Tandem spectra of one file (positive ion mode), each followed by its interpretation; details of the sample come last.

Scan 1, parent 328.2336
73.029 | 6 [C3H5O2+]
89.060 | 100 [C4H9O2+]
98.984 | 4
133.086 | 57 [C6H13O3+]
134.048 | 21
149.071 | 6
177.112 | 15 [C8H17O4+]
211.967 | 4
234.916 | 3
247.119 | 88
248.123 | 13
283.176 | 42 [C12H27O7+ (loss of C2H7N)]
284.178 | 4
Annotation: Ion C14H34NO7+, likely [M+NH4]+ of C14H30O7; structure open. tR 1.5 min.
Chance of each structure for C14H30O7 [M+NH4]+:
- CCOCCOCCOCCOCCOCCOCCO: 0.24
- 2-[2-[2-[2-(2,2-diethoxyethoxy)ethoxy]ethoxy]ethoxy]ethanol, CCOC(COCCOCCOCCOCCO)OCC: 0.09
- none of these: 0.67

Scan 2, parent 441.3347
58.066 | 14 [C3H8N+]
90.977 | 7
102.091 | 100 [C5H12NO+]
128.107 | 4 [C7H14NO+]
140.143 | 7 [C9H18N+]
423.720 | 5
441.333 | 58 [C24H45N2O5+ precursor]
Annotation: Ion C24H45N2O5+, likely [M+H]+ of C24H44N2O5; structure open. tR 1.5 min.
Chance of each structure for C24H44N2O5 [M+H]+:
- CC1(C)CC(OC(=O)CCC(=O)OC2CC(C)(C)N(CCO)C(C)(C)C2)CC(C)(C)N1 (in silico): 0.16
- none of these: 0.84

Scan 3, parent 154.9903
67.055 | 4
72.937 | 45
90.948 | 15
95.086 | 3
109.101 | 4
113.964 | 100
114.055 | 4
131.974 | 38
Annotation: Reads as inorganic or metal-containing ion. tR 1.5 min.

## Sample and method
Instrument: Q Exactive
Sample: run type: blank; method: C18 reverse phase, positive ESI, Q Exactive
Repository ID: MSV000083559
